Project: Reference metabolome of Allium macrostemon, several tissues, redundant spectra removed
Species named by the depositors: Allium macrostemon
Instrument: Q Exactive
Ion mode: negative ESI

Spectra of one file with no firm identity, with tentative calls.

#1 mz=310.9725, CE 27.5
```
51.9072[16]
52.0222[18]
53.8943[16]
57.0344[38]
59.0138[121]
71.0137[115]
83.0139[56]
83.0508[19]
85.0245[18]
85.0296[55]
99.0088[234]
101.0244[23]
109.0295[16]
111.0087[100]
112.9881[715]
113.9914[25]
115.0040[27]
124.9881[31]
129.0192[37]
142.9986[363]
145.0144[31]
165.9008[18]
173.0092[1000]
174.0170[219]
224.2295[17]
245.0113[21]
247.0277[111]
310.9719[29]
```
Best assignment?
Formula candidates: C8H9O9P2- (91% of fragment height). Fragments with one fitting formula: 142.9986 C5H3O5-, 111.0087 C5H3O3-, 99.0088 C4H3O3-, 85.0296 C4H5O2-, 83.0139 C4H3O2-, 71.0137 C3H3O2-, 59.0138 C2H3O2-.

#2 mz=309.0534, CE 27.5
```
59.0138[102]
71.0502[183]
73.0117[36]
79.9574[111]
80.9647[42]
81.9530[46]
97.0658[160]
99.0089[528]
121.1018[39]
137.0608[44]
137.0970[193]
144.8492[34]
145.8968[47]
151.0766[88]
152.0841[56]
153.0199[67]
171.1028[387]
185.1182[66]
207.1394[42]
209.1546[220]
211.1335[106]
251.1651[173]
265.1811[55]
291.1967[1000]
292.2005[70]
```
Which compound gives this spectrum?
Fragments with one fitting formula: 151.0766 C9H11O2-, 99.0089 C4H3O3-, 97.0658 C6H9O-, 71.0502 C4H7O-, 59.0138 C2H3O2-.

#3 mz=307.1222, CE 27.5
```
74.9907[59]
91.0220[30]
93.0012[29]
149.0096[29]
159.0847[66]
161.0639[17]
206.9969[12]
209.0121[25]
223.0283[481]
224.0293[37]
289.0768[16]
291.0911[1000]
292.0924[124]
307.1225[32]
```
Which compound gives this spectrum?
Formula candidates: C13H23O6S- (70% of fragment height); C16H20ClN2O2- (52% of fragment height). Top candidate: [M-H]- of C13H24O6S. Assuming C13H23O6S-: assigned ions: 291.0911 C12H19O6S-, 223.0283 C7H11O6S-, 159.0847 C8H15OS-, 74.9907 C2H3OS-.

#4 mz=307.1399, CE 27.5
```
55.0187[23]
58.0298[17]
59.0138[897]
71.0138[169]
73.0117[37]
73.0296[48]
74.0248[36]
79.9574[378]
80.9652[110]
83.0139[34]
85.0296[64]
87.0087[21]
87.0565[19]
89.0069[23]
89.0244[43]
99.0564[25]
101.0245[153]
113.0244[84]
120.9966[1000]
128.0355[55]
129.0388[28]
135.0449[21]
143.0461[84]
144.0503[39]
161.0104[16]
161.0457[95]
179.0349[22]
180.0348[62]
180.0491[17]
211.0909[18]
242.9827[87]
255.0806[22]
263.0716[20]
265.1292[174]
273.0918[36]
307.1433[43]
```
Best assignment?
Ion C13H23O8-, likely [M-H]- of C13H24O8; structure open. Some main peaks are unassigned, so the spectrum may be mixed.

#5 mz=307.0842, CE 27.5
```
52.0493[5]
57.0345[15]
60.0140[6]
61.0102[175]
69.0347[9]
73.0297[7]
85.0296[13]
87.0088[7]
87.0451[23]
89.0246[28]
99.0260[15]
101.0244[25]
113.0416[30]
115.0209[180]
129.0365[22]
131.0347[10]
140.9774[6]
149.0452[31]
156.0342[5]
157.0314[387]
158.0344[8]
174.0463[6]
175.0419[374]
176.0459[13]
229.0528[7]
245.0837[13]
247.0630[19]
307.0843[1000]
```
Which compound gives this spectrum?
Mass differences fit C5H8O4 to 175.0419. Fragments with one fitting formula: 101.0244 C4H5O3-, 89.0246 C3H5O3-, 87.0451 C4H7O2-.

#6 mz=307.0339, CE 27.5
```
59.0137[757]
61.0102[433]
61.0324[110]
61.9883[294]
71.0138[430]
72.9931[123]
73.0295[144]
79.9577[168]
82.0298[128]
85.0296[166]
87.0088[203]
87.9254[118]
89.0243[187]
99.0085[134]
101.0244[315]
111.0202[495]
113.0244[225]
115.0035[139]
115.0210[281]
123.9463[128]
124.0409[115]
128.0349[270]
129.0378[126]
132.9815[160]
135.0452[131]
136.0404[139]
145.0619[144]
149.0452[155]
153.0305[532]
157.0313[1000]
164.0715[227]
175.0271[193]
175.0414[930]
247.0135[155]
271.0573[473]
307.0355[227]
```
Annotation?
Mass differences fit HCl to 271.0573, C2H4O2 to 247.0135. Fragments with one fitting formula: 153.0305 C6H5N2O3-, 145.0619 C5H9N2O3-, 136.0404 C7H6NO2-, 124.0409 C6H6NO2-, 115.0035 C4H3O4-, 113.0244 C5H5O3-, 111.0202 C4H3N2O2-, 101.0244 C4H5O3-, 99.0085 C4H3O3-, 89.0243 C3H5O3-, 87.0088 C3H3O3-, 85.0296 C4H5O2-, 82.0298 C4H4NO-, 73.0295 C3H5O2-, 72.9931 C2HO3-, 71.0138 C3H3O2-, 59.0137 C2H3O2-. Possible markers: 113.0244 (hexuronic acid or hexose fragment), 89.0243 (lactate).

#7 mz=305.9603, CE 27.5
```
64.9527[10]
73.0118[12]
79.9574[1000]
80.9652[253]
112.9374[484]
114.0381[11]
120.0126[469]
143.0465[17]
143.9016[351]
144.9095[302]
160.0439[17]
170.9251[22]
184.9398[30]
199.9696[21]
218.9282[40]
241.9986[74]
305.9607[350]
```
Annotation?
Likely inorganic or metal-containing ion.

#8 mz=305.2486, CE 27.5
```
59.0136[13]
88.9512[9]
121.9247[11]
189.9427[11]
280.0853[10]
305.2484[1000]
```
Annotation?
Ion C20H33O2-, likely [M-H]- of C20H34O2; structure open.

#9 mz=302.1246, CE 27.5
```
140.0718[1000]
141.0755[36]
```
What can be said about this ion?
Ion formula probably C13H20NO7-.
Peak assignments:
  140.0718: C7H10NO2- (loss of C6H10O5)

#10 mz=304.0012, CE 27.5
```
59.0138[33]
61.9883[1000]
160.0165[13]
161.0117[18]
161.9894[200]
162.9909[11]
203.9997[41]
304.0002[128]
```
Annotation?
No confident match or formula.

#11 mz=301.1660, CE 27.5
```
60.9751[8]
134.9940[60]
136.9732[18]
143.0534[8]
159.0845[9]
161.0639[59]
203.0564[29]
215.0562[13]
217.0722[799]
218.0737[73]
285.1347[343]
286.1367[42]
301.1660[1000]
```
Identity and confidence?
Formula candidates: C15H25O6- (64% of fragment height). Top candidate: [M-H]- of C15H26O6. Assuming C15H25O6-: fragment formulas: 285.1347 C14H21O6-, 217.0722 C9H13O6-, 134.9940 C3H3O6-.

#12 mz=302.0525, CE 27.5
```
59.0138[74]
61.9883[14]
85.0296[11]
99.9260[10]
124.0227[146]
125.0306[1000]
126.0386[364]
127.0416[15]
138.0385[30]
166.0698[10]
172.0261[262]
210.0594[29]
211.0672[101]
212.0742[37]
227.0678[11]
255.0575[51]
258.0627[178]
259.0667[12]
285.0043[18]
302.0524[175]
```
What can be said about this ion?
Ion formula probably C12H16NO4S2-.
Ranked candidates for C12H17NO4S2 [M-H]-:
  0.12 CCc1cc(C(=O)O)c(NC(=O)CSCCOC)s1
  0.07 COCCSCC(=O)Nc1sc(C)c(C)c1C(=O)O
  0.81 other
Peak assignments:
  302.0524: C12H16NO4S2- precursor
  258.0627: C11H16NO2S2- (loss of CO2)
  211.0672: C10H13NO2S-•
  172.0261: C7H10NS2- (loss of C5H6O4)
  126.0386: C6H8NS- (loss of C6H8O4S)
  125.0306: C6H7NS-•
  124.0227: C6H6NS- (loss of C6H10O4S)
  59.0138: C2H3O2-

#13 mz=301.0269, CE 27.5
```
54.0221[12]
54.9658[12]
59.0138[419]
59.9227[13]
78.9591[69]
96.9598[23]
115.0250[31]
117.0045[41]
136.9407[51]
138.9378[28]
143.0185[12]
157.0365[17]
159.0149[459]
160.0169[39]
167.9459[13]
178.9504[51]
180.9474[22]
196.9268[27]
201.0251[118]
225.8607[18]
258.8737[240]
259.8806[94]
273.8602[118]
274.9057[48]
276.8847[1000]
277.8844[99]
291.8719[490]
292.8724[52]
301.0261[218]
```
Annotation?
Likely inorganic or metal-containing ion.

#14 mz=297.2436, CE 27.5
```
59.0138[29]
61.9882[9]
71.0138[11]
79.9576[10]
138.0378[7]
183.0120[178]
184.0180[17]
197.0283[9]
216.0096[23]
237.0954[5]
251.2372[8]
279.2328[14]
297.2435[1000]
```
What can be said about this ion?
Ion formula C18H33O3-; adduct and structure open.

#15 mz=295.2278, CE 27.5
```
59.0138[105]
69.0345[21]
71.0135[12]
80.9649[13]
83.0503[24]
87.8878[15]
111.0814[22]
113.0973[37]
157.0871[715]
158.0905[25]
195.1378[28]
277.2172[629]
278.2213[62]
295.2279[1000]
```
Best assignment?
Tentatively the lipid FA 18:2;O (C18H32O3, [M-H]-).
Peak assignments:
  295.2279: C18H31O3- precursor
  277.2172: C18H29O2- (loss of H2O)
  157.0871: C8H13O3- (loss of C10H18)
  113.0973: C7H13O- (loss of C11H18O2)
  59.0138: C2H3O2-
